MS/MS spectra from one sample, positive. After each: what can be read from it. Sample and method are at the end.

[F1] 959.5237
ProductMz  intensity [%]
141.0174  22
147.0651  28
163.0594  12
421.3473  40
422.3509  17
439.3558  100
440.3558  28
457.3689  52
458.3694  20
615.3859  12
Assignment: Tentatively CC1OC(OC2C(OC3C(OC4CCC5(C)C(CCC6(C)C5CC=C5C7CC(C)(CO)CC(O)C7(C)CCC56C)C4(C)CO)OC(C(=O)O)C(O)C3O)OC(CO)C(O)C2O)C(O)C(O)C1O or a related isomer (C48H78O19, [M+H]+). Confidence 0.52. Observed at 5.0 min.
Assigned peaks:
  141.0174 C6H5O4+
  147.0651 C6H11O4+
  163.0594 C6H11O5+
  421.3473 C30H45O+
  439.3558 C30H47O2+
  457.3689 C30H49O3+
Structure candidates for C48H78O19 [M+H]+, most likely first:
  CC1OC(OC2C(OC3C(OC4CCC5(C)C(CCC6(C)C5CC=C5C7CC(C)(CO)CC(O)C7(C)CCC56C)C4(C)CO)OC(C(=O)O)C(O)C3O)OC(CO)C(O)C2O)C(O)C(O)C1O (0.26)
  soyasaponin A3, CC1OC(OC2C(OC3C(OC4CCC5(C)C(CCC6(C)C5CC=C5C7CC(C)(C)C(O)C(O)C7(C)CCC56C)C4(C)CO)OC(C(=O)O)C(O)C3O)OC(CO)C(O)C2O)C(O)C(O)C1O (0.11)
  CC1OC(OC2C(OC3C(OC4CCC5(C)C(CCC6(C)C5CC=C5C7CC(C)(CO)C(C)C(O)C7(C)CCC56C)C4CO)OC(C(=O)O)C(O)C3O)OC(CO)C(O)C2O)C(O)C(O)C1O (0.05)
  other (0.58)

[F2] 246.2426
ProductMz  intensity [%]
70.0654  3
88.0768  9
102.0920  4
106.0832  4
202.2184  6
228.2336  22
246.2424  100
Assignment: Composition C14H32NO2+; not identified further. A better scan would help confirm this. Observed at 5.1 min.

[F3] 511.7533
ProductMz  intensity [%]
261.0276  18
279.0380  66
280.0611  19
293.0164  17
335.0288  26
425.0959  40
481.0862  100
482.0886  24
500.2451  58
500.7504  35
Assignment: No confident match or formula. Observed at 5.8 min.

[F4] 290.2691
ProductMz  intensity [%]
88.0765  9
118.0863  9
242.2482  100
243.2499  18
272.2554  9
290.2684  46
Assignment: C16H36NO3+; most likely C16H35NO3 as [M+H]+. No structure assigned. Likely class: Organonitrogen compounds. Confidence 0.81. Observed at 5.9 min.
Assigned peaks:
  88.0765 C4H10NO+
  118.0863 C5H12NO2+
  242.2482 C15H32NO+ loss of CH4O2
  290.2684 precursor
Structure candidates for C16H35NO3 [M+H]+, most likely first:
  N,N-bis(2-hydroxyethyl)dodecan-1-amine oxide, CCCCCCCCCCCC[N+]([O-])(CCO)CCO (0.46)
  other (0.54)

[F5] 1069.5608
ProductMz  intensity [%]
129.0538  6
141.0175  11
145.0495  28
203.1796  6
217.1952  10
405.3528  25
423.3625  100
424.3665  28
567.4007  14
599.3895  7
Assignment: Likely Soyasaponin bg, CC1=C(O)C(=O)CC(OC2CC(C)(C)CC3C4=CCC5C6(C)CCC(OC7OC(C(=O)O)C(O)C(O)C7OC7OC(CO)C(O)C(O)C7OC7OC(C)C(O)C(O)C7O)C(C)(CO)C6CCC5(C)C4(C)CCC23C)O1 or a close isomer (C54H84O21, [M+H]+). Confidence 0.71. Observed at 6.1 min.
Assigned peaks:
  129.0538 C6H9O3+
  141.0175 C6H5O4+
  145.0495 C6H9O4+
  203.1796 C15H23+
  217.1952 C16H25+
  405.3528 C30H45+
  423.3625 C30H47O+
Structure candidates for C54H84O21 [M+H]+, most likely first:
  Soyasaponin bg, CC1=C(O)C(=O)CC(OC2CC(C)(C)CC3C4=CCC5C6(C)CCC(OC7OC(C(=O)O)C(O)C(O)C7OC7OC(CO)C(O)C(O)C7OC7OC(C)C(O)C(O)C7O)C(C)(CO)C6CCC5(C)C4(C)CCC23C)O1 (0.71)
  other (0.29)

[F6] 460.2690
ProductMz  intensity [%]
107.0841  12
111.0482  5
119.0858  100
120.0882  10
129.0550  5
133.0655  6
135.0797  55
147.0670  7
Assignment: Tentative composition C26H38NO6+. A better scan would help confirm this. Confidence 0.70. Observed at 6.4 min.
Assigned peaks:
  119.0858 C9H11+
  129.0550 C6H9O3+
  133.0655 C9H9O+
  135.0797 C9H11O+

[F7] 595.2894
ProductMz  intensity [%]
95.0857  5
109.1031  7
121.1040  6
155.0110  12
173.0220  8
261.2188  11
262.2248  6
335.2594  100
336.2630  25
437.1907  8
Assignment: Tentatively the lipid LPI 18:3 (C27H47O12P, [M+H]+). This ion alone may not settle the call. Confidence 0.54. Observed at 6.4 min.
Assigned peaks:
  95.0857 C7H11+
  155.0110 C3H8O5P+
  335.2594 C21H35O3+

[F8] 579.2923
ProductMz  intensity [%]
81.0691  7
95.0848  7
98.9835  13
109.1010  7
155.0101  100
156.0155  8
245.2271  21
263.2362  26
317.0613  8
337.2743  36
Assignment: Tentative composition C27H48O11P+. Likely class: Glycerophospholipids. Confidence 0.80. Observed at 6.7 min.
Assigned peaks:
  81.0691 C6H9+
  95.0848 C7H11+
  98.9835 H4O4P+
  109.1010 C8H13+
  155.0101 C3H8O5P+
  245.2271 C18H29+
  263.2362 C18H31O+
  337.2743 C21H37O3+

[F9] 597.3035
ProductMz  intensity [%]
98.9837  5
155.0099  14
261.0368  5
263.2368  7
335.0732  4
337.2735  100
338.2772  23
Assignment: Tentatively the lipid LPI 18:2 (C27H49O12P, [M+H]+). Confidence 0.67. Observed at 6.7 min.
Assigned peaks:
  98.9837 H4O4P+
  155.0099 C3H8O5P+
  261.0368 C6H14O9P+
  263.2368 C18H31O+
  335.0732 C9H20O11P+
  337.2735 C21H37O3+

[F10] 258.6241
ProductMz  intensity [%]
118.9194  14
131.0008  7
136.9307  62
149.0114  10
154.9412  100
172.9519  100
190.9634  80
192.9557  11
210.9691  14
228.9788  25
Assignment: Reads as inorganic or metal-containing ion. Confidence 0.80. Observed at 6.8 min.

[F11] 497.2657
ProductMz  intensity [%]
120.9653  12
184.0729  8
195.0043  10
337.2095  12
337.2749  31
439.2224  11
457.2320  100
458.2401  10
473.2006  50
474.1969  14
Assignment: Tentative composition C24H43NaO7P+. This ion alone may not settle the call. Confidence 0.60. Observed at 6.8 min.
Assigned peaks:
  337.2749 C21H37O3+
  439.2224 C21H37NaO6P+ loss of C3H6O
  457.2320 C21H39NaO7P+ loss of C3H4

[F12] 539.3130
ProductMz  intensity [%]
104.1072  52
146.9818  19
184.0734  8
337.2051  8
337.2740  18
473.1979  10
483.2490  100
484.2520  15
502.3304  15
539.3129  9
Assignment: Neutral losses: C4H8 to 483.2490. By mass alone: 104.1072 C5H14NO+. Observed at 6.9 min.

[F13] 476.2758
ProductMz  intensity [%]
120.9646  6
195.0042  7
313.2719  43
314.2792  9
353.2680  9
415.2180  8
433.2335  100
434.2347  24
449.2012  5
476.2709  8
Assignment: Tentatively the lipid LPE 16:0 (C21H44NO7P, [M+Na]+). Confidence 0.58. Observed at 7.0 min.
Assigned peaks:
  433.2335 C19H39NaO7P+ loss of C2H5N
  476.2709 precursor

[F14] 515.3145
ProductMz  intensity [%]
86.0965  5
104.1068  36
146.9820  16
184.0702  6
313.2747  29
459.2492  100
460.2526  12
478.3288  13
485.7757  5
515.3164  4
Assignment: By mass alone: 104.1068 C5H14NO+, 86.0965 C5H12N+. Observed at 7.1 min.

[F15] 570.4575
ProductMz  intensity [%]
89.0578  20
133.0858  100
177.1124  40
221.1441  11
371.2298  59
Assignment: C29H64NO9+; most likely C29H60O9 as [M+NH4]+. No structure assigned. Confidence 0.74. Observed at 8.2 min.
Assigned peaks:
  133.0858 C6H13O3+
  177.1124 C8H17O4+

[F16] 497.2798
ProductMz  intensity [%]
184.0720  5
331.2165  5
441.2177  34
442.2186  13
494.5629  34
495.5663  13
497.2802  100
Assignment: Composition C28H43NaO4P+; not identified further. This ion alone may not settle the call. Observed at 8.4 min.

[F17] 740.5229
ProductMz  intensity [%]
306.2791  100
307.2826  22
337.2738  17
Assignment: Likely LNAPE 18:2/N-18:2, CCCCCC=CCC=CCCCCCCCC(=O)NCCOP(=O)(O)OCC(O)COC(=O)CCCCCCCC=CCC=CCCCCC or a close isomer (C41H74NO8P, [M+H]+). Likely class: Glycerophospholipids. Confidence 0.74. Observed at 9.1 min.
Assigned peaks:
  306.2791 C20H36NO+
  337.2738 C21H37O3+
Structure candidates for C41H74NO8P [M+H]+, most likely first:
  LNAPE 18:2/N-18:2, CCCCCC=CCC=CCCCCCCCC(=O)NCCOP(=O)(O)OCC(O)COC(=O)CCCCCCCC=CCC=CCCCCC (0.74)
  other (0.26)

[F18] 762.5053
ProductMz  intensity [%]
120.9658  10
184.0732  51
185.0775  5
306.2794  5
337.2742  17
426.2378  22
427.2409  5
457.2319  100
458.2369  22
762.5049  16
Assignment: Composition C41H74NNaO8P+; not identified further. Confidence 0.93. Observed at 9.1 min.
Assigned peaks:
  306.2794 C20H36NO+
  337.2742 C21H37O3+
  426.2378 C20H38NNaO5P+
  457.2319 C21H39NaO7P+
  762.5049 precursor

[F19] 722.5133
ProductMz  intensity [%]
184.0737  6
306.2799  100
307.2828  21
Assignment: Tentatively LNAPE 18:2/N-18:2, CCCCCC=CCC=CCCCCCCCC(=O)NCCOP(=O)(O)OCC(O)COC(=O)CCCCCCCC=CCC=CCCCCC or a related isomer (C41H74NO8P, [M+H-H2O]+). Likely class: Glycerophospholipids. Confidence 0.68. Observed at 9.1 min.
Assigned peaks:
  184.0737 C5H15NO4P+
  306.2799 C20H36NO+

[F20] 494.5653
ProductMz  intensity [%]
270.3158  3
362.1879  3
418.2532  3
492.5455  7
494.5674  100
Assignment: Tentative composition C34H72N+. Observed at 9.2 min.

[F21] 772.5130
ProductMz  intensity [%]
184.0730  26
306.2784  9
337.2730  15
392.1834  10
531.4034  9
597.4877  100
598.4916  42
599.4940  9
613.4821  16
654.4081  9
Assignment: Tentative composition C41H75NO10P+. Likely class: Glycerophospholipids. Confidence 0.86. Observed at 9.2 min.
Assigned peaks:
  184.0730 C5H15NO4P+
  306.2784 C20H36NO+
  337.2730 C21H37O3+
  392.1834 C17H31NO7P+
  531.4034 C33H55O5+

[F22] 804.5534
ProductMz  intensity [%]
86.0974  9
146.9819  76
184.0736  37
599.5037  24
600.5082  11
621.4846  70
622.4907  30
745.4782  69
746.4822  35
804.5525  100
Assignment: Tentatively the lipid PC 36:4 (C44H80NO8P, [M+Na]+). Confidence 0.61. Observed at 9.3 min.
Assigned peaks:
  146.9819 C2H5NaO4P+
  745.4782 C41H71NaO8P+ loss of C3H9N
  804.5525 precursor

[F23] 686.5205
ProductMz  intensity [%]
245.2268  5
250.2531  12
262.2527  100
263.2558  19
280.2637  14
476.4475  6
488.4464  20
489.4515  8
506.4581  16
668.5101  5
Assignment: Tentatively the lipid HexCer 32:2;O3 (C38H71NO9, [M+H]+). Confidence 0.62. Observed at 9.5 min.
Assigned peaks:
  245.2268 C18H29+
  250.2531 C17H32N+
  262.2527 C18H32N+
  280.2637 C18H34NO+
  476.4475 C31H58NO2+
  488.4464 C32H58NO2+
  506.4581 C32H60NO3+
  668.5101 C38H70NO8+ loss of H2O

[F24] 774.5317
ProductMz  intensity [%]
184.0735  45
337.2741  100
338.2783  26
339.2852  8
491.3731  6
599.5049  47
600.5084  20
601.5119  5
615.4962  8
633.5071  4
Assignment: Tentatively the lipid PS 35:2 (C41H76NO10P, [M+H]+). Confidence 0.55. Observed at 9.6 min.
Assigned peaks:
  184.0735 C5H15NO4P+
  337.2741 C21H37O3+
  491.3731 C30H51O5+
  599.5049 C39H67O4+
  615.4962 C39H67O5+
  633.5071 C39H69O6+

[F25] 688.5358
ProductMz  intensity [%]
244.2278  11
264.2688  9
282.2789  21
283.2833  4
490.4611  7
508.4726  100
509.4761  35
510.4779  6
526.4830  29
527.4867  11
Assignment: Tentatively the lipid HexCer 32:1;O3 (C38H73NO9, [M+H]+). Confidence 0.55. Observed at 9.6 min.
Assigned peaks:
  244.2278 C14H30NO2+
  264.2688 C18H34N+
  282.2789 C18H36NO+
  490.4611 C32H60NO2+
  508.4726 C32H62NO3+
  526.4830 C32H64NO4+

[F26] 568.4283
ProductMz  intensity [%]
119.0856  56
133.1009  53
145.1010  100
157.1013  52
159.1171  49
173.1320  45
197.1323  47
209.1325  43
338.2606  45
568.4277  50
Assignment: By mass alone: 173.1320 C13H17+, 159.1171 C12H15+, 157.1013 C12H13+, 145.1010 C11H13+, 133.1009 C10H13+, 119.0856 C9H11+. Formula candidates: C36H59NO2P+ (score 0.14, explains 95%). Observed at 9.7 min.

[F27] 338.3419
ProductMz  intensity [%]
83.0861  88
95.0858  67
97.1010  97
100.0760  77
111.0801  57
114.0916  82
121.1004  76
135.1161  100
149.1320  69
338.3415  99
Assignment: C22H44NO+; most likely C22H43NO as [M+H]+. No structure assigned. Likely class: Fatty Acyls. Confidence 0.97. Observed at 9.8 min.
Assigned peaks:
  83.0861 C6H11+
  95.0858 C7H11+
  97.1010 C7H13+
  100.0760 C5H10NO+
  111.0801 C7H11O+
  114.0916 C6H12NO+
  121.1004 C9H13+
  135.1161 C10H15+
  149.1320 C11H17+
  338.3415 precursor

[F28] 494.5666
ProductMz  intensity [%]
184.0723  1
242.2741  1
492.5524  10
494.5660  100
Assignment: Composition C34H72N+; not identified further. Observed at 9.8 min.

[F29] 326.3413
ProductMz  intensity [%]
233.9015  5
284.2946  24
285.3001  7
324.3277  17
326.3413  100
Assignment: Composition C21H44NO+; not identified further. A better scan would help confirm this. Observed at 9.9 min.

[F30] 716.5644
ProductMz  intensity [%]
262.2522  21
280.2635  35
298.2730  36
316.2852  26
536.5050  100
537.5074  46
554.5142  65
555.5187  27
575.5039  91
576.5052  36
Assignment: C40H78NO9+; most likely C40H77NO9 as [M+H]+. No structure assigned. A better scan would help confirm this. Confidence 0.85. Observed at 9.9 min.
Assigned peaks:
  262.2522 C18H32N+
  280.2635 C18H34NO+
  298.2730 C18H36NO2+
  316.2852 C18H38NO3+
  536.5050 C34H66NO3+
  554.5142 C34H68NO4+
  575.5039 C37H67O4+

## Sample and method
Source given for the study: food metagenome
Mass spectrometer: maXis
This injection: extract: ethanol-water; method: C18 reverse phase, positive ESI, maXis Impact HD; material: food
Study: GFOP - Food - Plate1-26;28
